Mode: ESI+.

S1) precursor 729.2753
strong (>30%): 153.0546 [C8H9O3+] 167.0705 [C9H11O3+] 307.0964 [C19H15O4+] 339.1227 [C20H19O5+] 351.1225 [C21H19O5+]
medium (5-30%): 65.0394 [C5H5+] 110.0366 [C6H6O2+•] 111.0444 [C6H7O2+] 125.0599 [C7H9O2+] 137.0598 [C8H9O2+] 175.0753 [C11H11O2+] 265.0856 [C17H13O3+] 319.0967 [C20H15O4+] 341.1380 [C20H21O5+]
Tentative composition C37H45O15+. (p = 0.83). CE 27.5.

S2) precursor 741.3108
strong (>30%): 67.0551 [C5H7+] 71.0499 [C4H7O+] 81.0342 [C5H5O+] 81.0706 [C6H9+] 85.0291 [C4H5O2+] 91.0548 [C7H7+] 93.0704 [C7H9+] 137.0233 [C7H5O3+] 315.0494 [C16H11O7+] 339.0497 [C18H11O7+] 395.1132 [C22H19O7+] 461.2896 [C27H41O6+] 462.2930 [C34H38O+•] 577.2431 [C33H37O9+]
Tentative composition C39H49O14+. (p = 0.59). CE 27.5.

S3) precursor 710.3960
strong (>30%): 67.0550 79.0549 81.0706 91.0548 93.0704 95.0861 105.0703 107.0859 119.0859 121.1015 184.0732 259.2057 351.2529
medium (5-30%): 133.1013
Fragments with one fitting formula: 133.1013 C10H13+, 121.1015 C9H13+, 119.0859 C9H11+, 107.0859 C8H11+, 105.0703 C8H9+, 95.0861 C7H11+, 93.0704 C7H9+. Formula: undetermined. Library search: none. CE 27.5.

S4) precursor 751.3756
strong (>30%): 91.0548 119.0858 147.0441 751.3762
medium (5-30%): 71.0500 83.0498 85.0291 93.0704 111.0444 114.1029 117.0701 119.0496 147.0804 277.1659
Fragments with one fitting formula: 119.0858 C9H11+, 117.0701 C9H9+, 114.1029 C5H12N3+, 111.0444 C6H7O2+, 93.0704 C7H9+, 91.0548 C7H7+. Possible markers: 91.0548 (benzyl or tropylium). Formula: undetermined. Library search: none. CE 27.5.

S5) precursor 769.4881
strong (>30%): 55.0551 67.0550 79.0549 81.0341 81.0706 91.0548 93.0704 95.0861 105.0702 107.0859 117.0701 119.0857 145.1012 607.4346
Neutral losses: C6H10O5 to 607.4346. Fragments with one fitting formula: 145.1012 C11H13+, 119.0857 C9H11+, 117.0701 C9H9+, 107.0859 C8H11+, 105.0702 C8H9+, 95.0861 C7H11+, 93.0704 C7H9+, 91.0548 C7H7+. Possible markers: 91.0548 (benzyl or tropylium). Formula: undetermined. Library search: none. CE 27.5.

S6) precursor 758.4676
strong (>30%): 55.0551 [C4H7+] 67.0550 [C5H7+] 69.0707 [C5H9+] 79.0549 [C6H7+] 81.0705 [C6H9+] 91.0547 [C7H7+] 93.0704 [C7H9+] 95.0861 [C7H11+] 105.0703 [C8H9+] 107.0858 [C8H11+] 149.1325 [C11H17+] 269.1745 [C15H25O4+] 275.2002 [C18H27O2+] 543.3680
Tentative composition C39H68NO13+. (p = 0.59). CE 27.5.

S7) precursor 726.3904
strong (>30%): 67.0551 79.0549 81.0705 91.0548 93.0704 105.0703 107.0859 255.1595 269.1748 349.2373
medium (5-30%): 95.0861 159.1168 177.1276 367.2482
Fragments with one fitting formula: 159.1168 C12H15+, 107.0859 C8H11+, 105.0703 C8H9+, 95.0861 C7H11+, 93.0704 C7H9+, 91.0548 C7H7+. Possible markers: 91.0548 (benzyl or tropylium). Formula: undetermined. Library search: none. CE 27.5.

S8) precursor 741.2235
strong (>30%): 287.0549 [C15H11O6+]
medium (5-30%): 71.0499 [C4H7O+] 85.0290 [C4H5O2+]
weak (<5%): 57.0343 69.0343 73.0291 83.0498 111.0445 121.0288 129.0548 [C6H9O3+] 147.0654 153.0182 433.1150 449.1096
[M+H]+ of C33H40O19; a weak lead is CC1OC(Oc2c(-c3ccc(O)cc3)oc3cc(OC4OC(CO)C(O)C(O)C4OC4OC(C)C(O)C(O)C4O)cc(O)c3c2=O)C(O)C(O)C1O or something close to it. Likely class: Flavonoids. (p = 0.53). CE 27.5.
Possible structures for C33H40O19 [M+H]+ (probability): Kaempferol-3-Glucoside-2''-Rhamnoside-7-Rhamnoside, CC1OC(Oc2cc(O)c3c(=O)c(OC4OC(CO)C(O)C(O)C4OC4OC(C)C(O)C(O)C4O)c(-c4ccc(O)cc4)oc3c2)C(O)C(O)C1O: 0.16; CC1OC(Oc2cc(O)c3c(=O)c(OC4OC(C)C(O)C(O)C4OC4OC(CO)C(O)C(O)C4O)c(-c4ccc(O)cc4)oc3c2)C(O)C(O)C1O: 0.10; CC1OC(Oc2c(-c3ccc(O)cc3)oc3cc(OC4OC(CO)C(O)C(O)C4OC4OC(C)C(O)C(O)C4O)cc(O)c3c2=O)C(O)C(O)C1O: 0.09; CC1OC(Oc2cc(O)c3c(=O)c(OC4OC(C)C(OC5OC(CO)C(O)C(O)C5O)C(O)C4O)c(-c4ccc(O)cc4)oc3c2)C(O)C(O)C1O: 0.08; none of these: 0.57

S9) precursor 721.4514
strong (>30%): 67.0550 [C5H7+] 79.0549 [C6H7+] 81.0342 [C5H5O+] 81.0706 [C6H9+] 91.0548 [C7H7+] 93.0704 [C7H9+] 95.0860 [C7H11+] 105.0703 [C8H9+] 107.0859 [C8H11+] 119.0857 [C9H11+] 133.1013 [C10H13+] 503.3733 [C31H51O5+]
medium (5-30%): 55.0551 [C4H7+] 131.0856 [C10H11+]
Tentative composition C40H65O11+. (p = 0.56). CE 27.5.

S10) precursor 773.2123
strong (>30%): 303.0497 [C15H11O7+]
medium (5-30%): 71.0499 [C4H7O+] 85.0290 [C4H5O2+] 465.1028 [C21H21O12+]
weak (<5%): 57.0343 81.0343 129.0547 137.0232 153.0178 165.0182 229.0495 257.0431 285.0404 304.0534
Likely formula C33H40O21 ([M+H]+, ion C33H41O21+). (p = 0.99). CE 27.5.
Possible structures for C33H40O21 [M+H]+ (probability): CC1OC(OC2C(Oc3c(-c4ccc(O)c(O)c4)oc4cc(OC5OC(CO)C(O)C(O)C5O)cc(O)c4c3=O)OC(CO)C(O)C2O)C(O)C(O)C1O: 0.08; CC1OC(OCC2OC(Oc3c(-c4ccc(O)cc4)oc4cc(O)c(OC5OC(CO)C(O)C(O)C5O)c(O)c4c3=O)C(O)C(O)C2O)C(O)C(O)C1O: 0.04; CC1OC(OCC2OC(Oc3cc(O)c4c(=O)c(OC5OC(CO)C(O)C(O)C5O)c(-c5ccc(O)c(O)c5)oc4c3)C(O)C(O)C2O)C(O)C(O)C1O: 0.03; none of these: 0.85

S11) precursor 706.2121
strong (>30%): 139.0390 [C7H7O3+]
medium (5-30%): 123.0442 [C7H7O2+] 135.0441 [C8H7O2+] 151.0389 [C8H7O3+] 163.0392 [C9H7O3+] 283.0602 [C16H11O5+] 291.0864 [C15H15O6+] 301.0707 [C16H13O6+] 439.1013 [C23H19O9+]
weak (<5%): 111.0442 179.0341 [C9H7O4+] 255.0654 [C15H11O4+] 287.0558 421.0907
Tentative composition C36H36NO14+. (p = 0.51). CE 27.5.

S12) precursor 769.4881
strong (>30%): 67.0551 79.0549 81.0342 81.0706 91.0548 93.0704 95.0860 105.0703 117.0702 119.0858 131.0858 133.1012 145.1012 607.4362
Neutral losses: C6H10O5 to 607.4362. Fragments with one fitting formula: 145.1012 C11H13+, 133.1012 C10H13+, 131.0858 C10H11+, 119.0858 C9H11+, 117.0702 C9H9+, 105.0703 C8H9+, 95.0860 C7H11+, 93.0704 C7H9+, 91.0548 C7H7+. Possible markers: 91.0548 (benzyl or tropylium). Formula: undetermined. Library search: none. CE 27.5.

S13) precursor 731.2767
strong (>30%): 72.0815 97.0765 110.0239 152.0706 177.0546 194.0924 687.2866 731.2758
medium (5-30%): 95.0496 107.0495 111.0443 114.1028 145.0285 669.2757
Neutral losses: CO2 to 687.2866. Fragments with one fitting formula: 152.0706 C8H10NO2+, 114.1028 C5H12N3+, 111.0443 C6H7O2+, 110.0239 C5H4NO2+, 107.0495 C7H7O+, 97.0765 C5H9N2+, 95.0496 C6H7O+. Formula candidates: C34H43N4O14+ (85% of fragment height). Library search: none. CE 27.5.

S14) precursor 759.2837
strong (>30%): 153.0547 [C8H9O3+] 167.0703 [C9H11O3+] 307.0960 [C19H15O4+] 339.1228 [C20H19O5+]
medium (5-30%): 65.0394 [C5H5+] 97.0288 [C5H5O2+] 110.0365 [C6H6O2+•] 111.0444 [C6H7O2+] 125.0599 [C7H9O2+] 147.0441 [C9H7O2+] 287.0550 [C15H11O6+] 303.0495 [C15H11O7+] 351.1225 [C21H19O5+] 351.2444
Tentative composition C38H47O16+. (p = 0.81). CE 27.5.

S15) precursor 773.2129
strong (>30%): 303.0498 [C15H11O7+]
medium (5-30%): 71.0499 [C4H7O+] 85.0291 [C4H5O2+] 465.1030 [C21H21O12+]
weak (<5%): 57.0343 69.0343 97.0289 129.0548 137.0234 153.0183 165.0185 229.0495 257.0439 304.0525
Likely formula C33H40O21 ([M+H]+, ion C33H41O21+). (p = 0.99). CE 27.5.
Possible structures for C33H40O21 [M+H]+ (probability): CC1OC(OC2C(Oc3c(-c4ccc(O)c(O)c4)oc4cc(OC5OC(CO)C(O)C(O)C5O)cc(O)c4c3=O)OC(CO)C(O)C2O)C(O)C(O)C1O: 0.08; CC1OC(OCC2OC(Oc3c(-c4ccc(O)cc4)oc4cc(O)c(OC5OC(CO)C(O)C(O)C5O)c(O)c4c3=O)C(O)C(O)C2O)C(O)C(O)C1O: 0.04; CC1OC(OCC2OC(Oc3cc(O)c4c(=O)c(OC5OC(CO)C(O)C(O)C5O)c(-c5ccc(O)c(O)c5)oc4c3)C(O)C(O)C2O)C(O)C(O)C1O: 0.03; none of these: 0.85

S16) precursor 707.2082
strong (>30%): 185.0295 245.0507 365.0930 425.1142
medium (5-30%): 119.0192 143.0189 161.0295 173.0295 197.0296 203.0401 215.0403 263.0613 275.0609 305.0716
Formula candidates: C35H35N2O14+ (86% of fragment height). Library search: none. CE 27.5.

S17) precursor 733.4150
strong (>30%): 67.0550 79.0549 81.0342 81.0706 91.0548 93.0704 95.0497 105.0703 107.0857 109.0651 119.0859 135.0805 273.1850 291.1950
Fragments with one fitting formula: 135.0805 C9H11O+, 119.0859 C9H11+, 109.0651 C7H9O+, 107.0857 C8H11+, 105.0703 C8H9+, 95.0497 C6H7O+, 93.0704 C7H9+, 91.0548 C7H7+. Possible markers: 91.0548 (benzyl or tropylium). Formula: undetermined. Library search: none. CE 27.5.

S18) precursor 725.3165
strong (>30%): 303.0498 [C15H11O7+]
medium (5-30%): 67.0551 [C5H7+]
weak (<5%): 79.0549 [C6H7+] 81.0705 [C6H9+] 91.0548 93.0704 [C7H9+] 95.0860 [C7H11+] 105.0704 107.0860 121.1016 137.0232 153.0182 [C7H5O4+] 229.0495 [C13H9O4+] 257.0441
Likely CCC=CCC=CCC=CCCCCCCCC(=O)OCC1OC(Oc2c(-c3ccc(O)c(O)c3)oc3cc(O)cc(O)c3c2=O)C(O)C(O)C1O or a close isomer (C39H48O13, [M+H]+). (p = 0.74). CE 27.5.
Possible structures for C39H48O13 [M+H]+ (probability): CCC=CCC=CCC=CCCCCCCCC(=O)OCC1OC(Oc2c(-c3ccc(O)c(O)c3)oc3cc(O)cc(O)c3c2=O)C(O)C(O)C1O: 0.74; none of these: 0.26

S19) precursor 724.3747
strong (>30%): 291.1953 [C18H27O3+] 365.2321 [C21H33O5+]
medium (5-30%): 55.0551 [C4H7+] 67.0550 [C5H7+] 69.0707 [C5H9+] 79.0549 [C6H7+] 81.0705 [C6H9+] 91.0547 [C7H7+] 93.0704 [C7H9+] 97.0290 [C5H5O2+] 125.0963 [C8H13O+] 223.1329 [C13H19O3+] 273.1847 [C18H25O2+] 285.1695 [C15H25O5+]
Likely formula C33H54O16 ([M+NH4]+, ion C33H58NO16+). (p = 0.77). CE 27.5.

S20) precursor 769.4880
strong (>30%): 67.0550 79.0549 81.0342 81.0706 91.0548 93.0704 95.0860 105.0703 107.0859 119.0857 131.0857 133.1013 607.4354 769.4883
Neutral losses: C6H10O5 to 607.4354. Fragments with one fitting formula: 133.1013 C10H13+, 131.0857 C10H11+, 119.0857 C9H11+, 107.0859 C8H11+, 105.0703 C8H9+, 95.0860 C7H11+, 93.0704 C7H9+, 91.0548 C7H7+. Possible markers: 91.0548 (benzyl or tropylium). Formula: undetermined. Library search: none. CE 27.5.

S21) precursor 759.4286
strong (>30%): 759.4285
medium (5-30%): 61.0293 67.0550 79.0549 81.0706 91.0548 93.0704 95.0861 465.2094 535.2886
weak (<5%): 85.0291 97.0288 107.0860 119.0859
Fragments with one fitting formula: 119.0859 C9H11+, 107.0860 C8H11+, 97.0288 C5H5O2+, 93.0704 C7H9+, 91.0548 C7H7+. Possible markers: 91.0548 (benzyl or tropylium). Formula: undetermined. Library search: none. CE 27.5.

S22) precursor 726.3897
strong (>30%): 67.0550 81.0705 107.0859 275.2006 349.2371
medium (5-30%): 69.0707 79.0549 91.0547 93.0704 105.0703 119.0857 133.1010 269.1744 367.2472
Formula candidates: C33H60NO16+ (75% of fragment height). Top candidate: [M+NH4]+ of C33H56O16. Assuming C33H60NO16+: fragments: 367.2472 C21H35O5+, 349.2371 C21H33O4+, 275.2006 C18H27O2+, 269.1744 C15H25O4+, 133.1010 C10H13+, 119.0857 C9H11+, 107.0859 C8H11+, 105.0703 C8H9+, 93.0704 C7H9+, 91.0547 C7H7+, 81.0705 C6H9+, 79.0549 C6H7+, 69.0707 C5H9+, 67.0550 C5H7+. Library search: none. CE 27.5.

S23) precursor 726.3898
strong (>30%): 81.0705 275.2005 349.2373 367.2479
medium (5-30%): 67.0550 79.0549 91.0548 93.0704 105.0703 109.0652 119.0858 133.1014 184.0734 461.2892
Fragments with one fitting formula: 133.1014 C10H13+, 119.0858 C9H11+, 109.0652 C7H9O+, 105.0703 C8H9+, 93.0704 C7H9+, 91.0548 C7H7+. Possible markers: 91.0548 (benzyl or tropylium). Formula: undetermined. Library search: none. CE 27.5.

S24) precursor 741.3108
strong (>30%): 137.0234 [C7H5O3+] 315.0497 [C16H11O7+] 339.0500 [C18H11O7+] 577.2435 [C33H37O9+] 595.2534 [C33H39O10+] 619.2531 [C35H39O10+]
medium (5-30%): 55.0551 [C4H7+] 71.0500 [C4H7O+] 85.0290 [C4H5O2+] 353.0654 [C19H13O7+] 451.1384 [C25H23O8+] 637.2639 [C35H41O11+] 661.2620 687.2791 [C39H43O11+ loss of 3 H2O]
Tentative composition C39H49O14+. (p = 0.59). CE 27.5.

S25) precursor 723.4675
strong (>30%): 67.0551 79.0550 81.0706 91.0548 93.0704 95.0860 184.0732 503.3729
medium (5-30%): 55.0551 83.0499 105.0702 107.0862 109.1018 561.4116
Fragments with one fitting formula: 105.0702 C8H9+, 95.0860 C7H11+, 93.0704 C7H9+. Formula: undetermined. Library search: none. CE 27.5.

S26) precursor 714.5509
strong (>30%): 262.2530 [C18H32N+]
medium (5-30%): 67.0551 [C5H7+] 69.0706 [C5H9+] 79.0549 [C6H7+] 81.0705 [C6H9+] 91.0547 [C7H7+] 93.0703 [C7H9+] 94.0657 [C6H8N+] 95.0735 95.0862 [C7H11+] 250.2538 [C17H32N+] 280.2634 [C18H34NO+] 516.4773 [C34H62NO2+] 534.4878 [C34H64NO3+]
A weak lead: HexCer 34:2;O3, C40H75NO9, [M+H]+. (p = 0.61). CE 27.5.

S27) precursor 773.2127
strong (>30%): 303.0497 [C15H11O7+]
medium (5-30%): 71.0499 [C4H7O+] 85.0290 [C4H5O2+] 465.1029 [C21H21O12+]
weak (<5%): 57.0343 97.0288 129.0547 137.0235 153.0180 165.0185 229.0494 257.0445 285.0388 304.0526
Likely formula C33H40O21 ([M+H]+, ion C33H41O21+). (p = 0.99). CE 27.5.
Possible structures for C33H40O21 [M+H]+ (probability): CC1OC(OC2C(Oc3c(-c4ccc(O)c(O)c4)oc4cc(OC5OC(CO)C(O)C(O)C5O)cc(O)c4c3=O)OC(CO)C(O)C2O)C(O)C(O)C1O: 0.08; CC1OC(OCC2OC(Oc3c(-c4ccc(O)cc4)oc4cc(O)c(OC5OC(CO)C(O)C(O)C5O)c(O)c4c3=O)C(O)C(O)C2O)C(O)C(O)C1O: 0.04; CC1OC(OCC2OC(Oc3cc(O)c4c(=O)c(OC5OC(CO)C(O)C(O)C5O)c(-c5ccc(O)c(O)c5)oc4c3)C(O)C(O)C2O)C(O)C(O)C1O: 0.03; none of these: 0.85

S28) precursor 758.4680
strong (>30%): 67.0550 [C5H7+] 79.0549 [C6H7+] 81.0705 [C6H9+] 93.0704 [C7H9+] 269.1749 [C15H25O4+] 275.2006 [C18H27O2+] 543.3682 561.3788 [C33H53O7+]
medium (5-30%): 69.0707 [C5H9+] 91.0547 [C7H7+] 95.0860 [C7H11+] 105.0703 [C8H9+] 107.0859 [C8H11+] 149.1324 [C11H17+]
Tentative composition C39H68NO13+. (p = 0.59). CE 27.5.

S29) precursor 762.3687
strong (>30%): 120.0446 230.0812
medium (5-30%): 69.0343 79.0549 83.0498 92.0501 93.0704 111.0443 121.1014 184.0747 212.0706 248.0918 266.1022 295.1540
Fragments with one fitting formula: 121.1014 C9H13+, 111.0443 C6H7O2+, 93.0704 C7H9+. Formula: undetermined. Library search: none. CE 27.5.

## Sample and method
Source given for the study: Albizia julibrissin
MS platform: Q Exactive
Dataset: Reference metabolome of Albizia julibrissin, several tissues, redundant spectra removed
